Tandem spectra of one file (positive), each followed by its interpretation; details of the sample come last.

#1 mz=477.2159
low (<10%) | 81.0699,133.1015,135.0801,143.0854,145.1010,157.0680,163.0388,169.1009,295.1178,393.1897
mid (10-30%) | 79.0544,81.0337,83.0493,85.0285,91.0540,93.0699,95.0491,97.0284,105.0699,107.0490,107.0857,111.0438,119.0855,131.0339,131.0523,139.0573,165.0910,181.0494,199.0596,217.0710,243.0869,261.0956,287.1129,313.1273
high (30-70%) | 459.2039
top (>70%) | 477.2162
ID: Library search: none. Ranked ion formulas (unconfirmed): C22H37O9S+ (score 0.48, explains 96%). Mass differences fit H2O to 459.2039. Fragments with one fitting formula: 169.1009 C13H13+, 165.0910 C10H13O2+, 145.1010 C11H13+, 143.0854 C11H11+, 135.0801 C9H11O+, 133.1015 C10H13+, 131.0339 C5H7O4+, 119.0855 C9H11+, 111.0438 C6H7O2+, 107.0857 C8H11+, 107.0490 C7H7O+, 105.0699 C8H9+, 97.0284 C5H5O2+, 95.0491 C6H7O+, 93.0699 C7H9+, 91.0540 C7H7+, 85.0285 C4H5O2+, 83.0493 C5H7O+, 81.0699 C6H9+, 81.0337 C5H5O+, 79.0544 C6H7+. RT 61 s.

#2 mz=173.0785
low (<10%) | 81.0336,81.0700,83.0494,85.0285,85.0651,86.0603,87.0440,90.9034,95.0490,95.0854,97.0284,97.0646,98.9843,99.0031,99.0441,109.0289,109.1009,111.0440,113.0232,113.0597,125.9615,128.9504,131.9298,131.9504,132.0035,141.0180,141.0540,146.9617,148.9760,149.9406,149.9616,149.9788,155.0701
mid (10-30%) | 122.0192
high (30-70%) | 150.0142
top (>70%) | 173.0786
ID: Best ion formula, uncertain: C6H14NaO4+. RT 68 s.

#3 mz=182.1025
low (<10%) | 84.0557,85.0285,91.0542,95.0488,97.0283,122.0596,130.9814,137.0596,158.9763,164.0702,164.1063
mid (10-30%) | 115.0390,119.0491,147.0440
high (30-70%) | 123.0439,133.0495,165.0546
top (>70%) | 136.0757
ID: C6H16NO5+; most likely C6H12O5 as [M+NH4]+. No structure assigned. Some main peaks are unassigned, so the spectrum may be mixed. RT 56 s.

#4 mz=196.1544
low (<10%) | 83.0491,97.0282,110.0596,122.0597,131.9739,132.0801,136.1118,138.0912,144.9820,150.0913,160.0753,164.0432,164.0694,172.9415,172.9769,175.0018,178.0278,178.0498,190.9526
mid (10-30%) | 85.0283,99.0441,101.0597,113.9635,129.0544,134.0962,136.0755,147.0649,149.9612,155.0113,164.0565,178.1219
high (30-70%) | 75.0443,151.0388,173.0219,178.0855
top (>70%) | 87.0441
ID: Best ion formula, uncertain: C8H22NO4+. This scan alone may not settle the call. RT 64 s.

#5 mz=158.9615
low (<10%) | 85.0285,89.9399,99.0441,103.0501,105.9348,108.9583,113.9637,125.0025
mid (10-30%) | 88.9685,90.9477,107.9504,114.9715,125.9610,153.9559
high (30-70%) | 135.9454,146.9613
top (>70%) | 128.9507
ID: Likely inorganic or metal-containing ion. Confidence 0.80. RT 72 s.

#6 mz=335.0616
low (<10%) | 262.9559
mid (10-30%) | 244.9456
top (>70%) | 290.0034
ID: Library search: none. Ranked ion formulas (unconfirmed): C16H16ClN2O2S+ (score 0.83, explains 54%). The first would be C16H15ClN2O2S as [M+H]+. Mass differences fit C2H7N to 290.0034. RT 81 s.

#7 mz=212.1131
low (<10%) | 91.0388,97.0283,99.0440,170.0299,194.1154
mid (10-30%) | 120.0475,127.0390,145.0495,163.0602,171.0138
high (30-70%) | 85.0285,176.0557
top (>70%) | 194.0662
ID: The ion is C7H18NO6+. This scan alone may not settle the call. Some main peaks are unassigned, so the spectrum may be mixed. RT 53 s.

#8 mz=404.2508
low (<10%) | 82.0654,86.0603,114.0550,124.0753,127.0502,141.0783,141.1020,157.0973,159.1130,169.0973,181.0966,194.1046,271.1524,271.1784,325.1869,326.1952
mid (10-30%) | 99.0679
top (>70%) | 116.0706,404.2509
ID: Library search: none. Ranked ion formulas (unconfirmed): C17H34N5O6+ (score 0.83, explains 100%). The first would be C17H33N5O6 as [M+H]+. If C17H34N5O6+: fragment formulas: 325.1869 C15H25N4O4+, 169.0973 C8H13N2O2+, 159.1130 C7H15N2O2+, 157.0973 C7H13N2O2+, 116.0706 C5H10NO2+, 114.0550 C5H8NO2+, 86.0603 C4H8NO+, 82.0654 C5H8N+. RT 63 s.

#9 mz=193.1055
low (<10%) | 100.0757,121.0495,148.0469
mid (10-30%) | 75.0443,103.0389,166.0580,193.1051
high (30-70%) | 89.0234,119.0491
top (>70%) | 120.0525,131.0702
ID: The ion is C11H14NO2+. What was isolated is the M+1 isotope of that ion. RT 55 s.

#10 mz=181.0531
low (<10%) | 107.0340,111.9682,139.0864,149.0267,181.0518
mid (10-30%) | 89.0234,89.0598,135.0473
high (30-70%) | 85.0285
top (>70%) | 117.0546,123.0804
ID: C6H13O4S+; most likely C6H12O4S as [M+H]+. No structure assigned. Confidence 0.87. RT 59 s.
Peak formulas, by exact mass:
- 85.0285: C4H5O2+ loss of C2H8O2S
- 89.0234: C3H5O3+ loss of C3H8OS
- 89.0598: C4H9O2+ loss of C2H4O2S
- 117.0546: C5H9O3+ loss of CH4OS
- 135.0473: C5H11O2S+ loss of CH2O2
- 149.0267: C5H9O3S+ loss of CH4O
- 181.0518: C6H13O4S+ (precursor)

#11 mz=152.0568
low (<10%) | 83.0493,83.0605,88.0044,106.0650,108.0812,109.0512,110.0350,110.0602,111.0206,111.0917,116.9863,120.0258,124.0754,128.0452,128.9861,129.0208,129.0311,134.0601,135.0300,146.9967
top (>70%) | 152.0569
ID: The ion is C5H6N5O+. RT 53 s.

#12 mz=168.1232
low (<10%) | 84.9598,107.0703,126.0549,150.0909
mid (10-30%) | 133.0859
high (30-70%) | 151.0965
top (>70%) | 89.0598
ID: [M+NH4]+ of C6H14O4, probably Triethylene glycol, OCCOCCOCCO. Likely class: Organooxygen compounds. Confidence 0.81. RT 65 s.
Peak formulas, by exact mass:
- 89.0598: C4H9O2+ (*CCOCCO)
- 107.0703: C4H11O3+ (*OCCOCCO)
- 133.0859: C6H13O3+ loss of H2O + NH3
- 151.0965: C6H15O4+ loss of NH3
Structure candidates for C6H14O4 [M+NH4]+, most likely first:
- Triethylene glycol, OCCOCCOCCO: 0.81
- something else: 0.19

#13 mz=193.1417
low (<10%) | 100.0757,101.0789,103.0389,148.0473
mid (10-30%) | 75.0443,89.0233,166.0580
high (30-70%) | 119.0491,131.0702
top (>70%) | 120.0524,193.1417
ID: The ion is C12H18NO+. What was isolated is the M+1 isotope of that ion. RT 54 s.

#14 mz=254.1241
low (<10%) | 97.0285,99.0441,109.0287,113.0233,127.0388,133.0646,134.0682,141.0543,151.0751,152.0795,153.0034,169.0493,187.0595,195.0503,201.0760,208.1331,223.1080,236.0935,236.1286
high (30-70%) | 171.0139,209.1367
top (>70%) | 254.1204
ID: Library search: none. No confident formula. Mass differences fit C3H9N to 195.0503. RT 60 s.

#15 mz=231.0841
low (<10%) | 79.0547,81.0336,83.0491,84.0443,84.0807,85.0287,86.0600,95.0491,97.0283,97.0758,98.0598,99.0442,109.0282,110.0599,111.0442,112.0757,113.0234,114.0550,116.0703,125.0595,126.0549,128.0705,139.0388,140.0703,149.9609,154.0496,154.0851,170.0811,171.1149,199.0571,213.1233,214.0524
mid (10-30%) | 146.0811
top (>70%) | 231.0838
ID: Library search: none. No confident formula. Mass differences fit CH4O to 199.0571. Fragments with one fitting formula: 154.0496 C7H8NO3+, 140.0703 C7H10NO2+, 128.0705 C6H10NO2+, 126.0549 C6H8NO2+, 114.0550 C5H8NO2+, 112.0757 C6H10NO+, 110.0599 C6H8NO+, 109.0282 C6H5O2+, 98.0598 C5H8NO+, 97.0758 C5H9N2+, 95.0491 C6H7O+, 86.0600 C4H8NO+, 84.0807 C5H10N+, 84.0443 C4H6NO+, 81.0336 C5H5O+, 79.0547 C6H7+. RT 54 s.

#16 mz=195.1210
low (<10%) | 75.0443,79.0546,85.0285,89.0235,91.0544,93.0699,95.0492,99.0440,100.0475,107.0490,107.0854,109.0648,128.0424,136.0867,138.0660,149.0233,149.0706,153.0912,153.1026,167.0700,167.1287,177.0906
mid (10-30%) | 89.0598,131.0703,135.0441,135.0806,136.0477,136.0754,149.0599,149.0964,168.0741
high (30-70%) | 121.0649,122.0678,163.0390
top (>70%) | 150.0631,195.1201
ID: The ion is C11H16NO2+. What was isolated is the M+1 isotope of that ion. RT 58 s.

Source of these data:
Source given for the study: environmental samples
Mass spectrometer: Q Exactive
Preparation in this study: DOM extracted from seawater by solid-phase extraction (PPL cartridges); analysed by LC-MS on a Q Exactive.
Study design: Non-targeted metabolomics of dissolved organic matter extracted from coral reef seawater in Curacao. The runs are environmental samples with blanks and a pooled QC, and no experimental groups are defined.
Extract: solid-phase extraction (PPL)
Method: Q Exactive LC-MS
Setting: coral reef
Material: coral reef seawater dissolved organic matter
Dataset: DOM - Curacao Coral Reef
Tags: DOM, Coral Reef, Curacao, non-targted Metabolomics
